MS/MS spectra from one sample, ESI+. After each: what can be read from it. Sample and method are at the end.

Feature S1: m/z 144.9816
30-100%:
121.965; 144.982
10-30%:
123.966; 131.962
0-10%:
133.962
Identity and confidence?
Reads as inorganic or metal-containing ion. Observed at 870 s.

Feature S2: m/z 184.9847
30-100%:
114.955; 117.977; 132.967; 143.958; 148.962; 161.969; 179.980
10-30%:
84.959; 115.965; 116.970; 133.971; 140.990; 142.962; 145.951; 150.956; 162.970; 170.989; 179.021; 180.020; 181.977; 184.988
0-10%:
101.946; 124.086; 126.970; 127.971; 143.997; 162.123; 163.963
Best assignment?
Reads as inorganic or metal-containing ion. This scan alone may not settle the call. Observed at 881 s.

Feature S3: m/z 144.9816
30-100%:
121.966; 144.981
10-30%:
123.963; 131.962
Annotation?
Reads as inorganic or metal-containing ion. Observed at 869 s.

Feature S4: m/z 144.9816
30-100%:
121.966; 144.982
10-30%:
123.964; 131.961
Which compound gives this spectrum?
Reads as inorganic or metal-containing ion. Observed at 875 s.

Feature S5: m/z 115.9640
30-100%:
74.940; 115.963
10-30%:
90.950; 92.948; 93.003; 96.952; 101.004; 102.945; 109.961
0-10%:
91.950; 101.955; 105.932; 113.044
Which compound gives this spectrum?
Reads as inorganic or metal-containing ion. This scan alone may not settle the call. Observed at 882 s.

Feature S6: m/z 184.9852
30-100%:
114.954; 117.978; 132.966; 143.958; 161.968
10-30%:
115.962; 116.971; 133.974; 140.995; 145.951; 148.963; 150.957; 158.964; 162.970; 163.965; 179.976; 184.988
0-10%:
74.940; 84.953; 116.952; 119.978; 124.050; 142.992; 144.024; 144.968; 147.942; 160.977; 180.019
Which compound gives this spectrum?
Reads as inorganic or metal-containing ion. Observed at 878 s.

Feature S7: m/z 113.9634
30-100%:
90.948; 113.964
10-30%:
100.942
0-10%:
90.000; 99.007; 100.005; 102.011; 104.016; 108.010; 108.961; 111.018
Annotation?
Reads as inorganic or metal-containing ion. Observed at 883 s.

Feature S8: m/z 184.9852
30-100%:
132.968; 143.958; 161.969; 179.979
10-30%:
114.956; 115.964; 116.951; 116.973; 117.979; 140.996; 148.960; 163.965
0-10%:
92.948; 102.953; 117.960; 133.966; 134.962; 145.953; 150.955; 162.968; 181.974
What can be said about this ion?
Reads as inorganic or metal-containing ion. Observed at 879 s.

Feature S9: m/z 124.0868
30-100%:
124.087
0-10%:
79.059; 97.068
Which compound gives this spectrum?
Ion formula probably C6H10N3+. This scan alone may not settle the call. Observed at 871 s.

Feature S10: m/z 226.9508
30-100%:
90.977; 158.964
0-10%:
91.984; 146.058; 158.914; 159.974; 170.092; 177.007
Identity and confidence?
Reads as inorganic or metal-containing ion. Observed at 876 s.

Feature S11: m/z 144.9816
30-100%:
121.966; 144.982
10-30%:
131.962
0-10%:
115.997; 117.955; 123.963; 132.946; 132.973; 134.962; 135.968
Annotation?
Reads as inorganic or metal-containing ion. Observed at 881 s.

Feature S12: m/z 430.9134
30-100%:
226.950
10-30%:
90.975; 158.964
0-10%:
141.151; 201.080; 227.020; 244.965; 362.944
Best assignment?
Reads as inorganic or metal-containing ion. Observed at 876 s.

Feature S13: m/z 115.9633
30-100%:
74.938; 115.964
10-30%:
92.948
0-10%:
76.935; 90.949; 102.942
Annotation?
Reads as inorganic or metal-containing ion. This scan alone may not settle the call. Observed at 878 s.

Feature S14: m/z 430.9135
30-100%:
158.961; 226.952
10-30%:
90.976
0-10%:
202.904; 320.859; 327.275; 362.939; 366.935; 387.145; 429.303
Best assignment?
Reads as inorganic or metal-containing ion. Observed at 874 s.

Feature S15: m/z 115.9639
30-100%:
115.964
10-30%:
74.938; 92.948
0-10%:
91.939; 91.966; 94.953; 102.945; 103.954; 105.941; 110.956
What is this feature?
Reads as inorganic or metal-containing ion. Observed at 879 s.

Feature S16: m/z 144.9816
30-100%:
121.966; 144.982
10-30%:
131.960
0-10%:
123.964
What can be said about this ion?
Reads as inorganic or metal-containing ion. Observed at 876 s.

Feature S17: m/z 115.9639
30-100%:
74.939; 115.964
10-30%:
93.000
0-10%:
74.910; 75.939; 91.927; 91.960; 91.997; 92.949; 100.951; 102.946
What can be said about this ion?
Reads as inorganic or metal-containing ion. Observed at 881 s.

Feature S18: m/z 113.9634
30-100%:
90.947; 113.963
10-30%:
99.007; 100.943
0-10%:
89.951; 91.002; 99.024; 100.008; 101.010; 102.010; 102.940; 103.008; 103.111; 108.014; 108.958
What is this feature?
Reads as inorganic or metal-containing ion. Observed at 884 s.

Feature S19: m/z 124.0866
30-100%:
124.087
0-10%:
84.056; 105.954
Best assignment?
Ion formula probably C6H10N3+. Observed at 872 s.
Peak formulas, by exact mass: m/z 124.087 C6H10N3+ precursor | m/z 84.056 C3H6N3+ (loss of C3H4)

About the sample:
Species: Citrus sinensis
Instrument: maXis 4G
Run details: material: leaf; extract: ethanol (100%)
Dataset: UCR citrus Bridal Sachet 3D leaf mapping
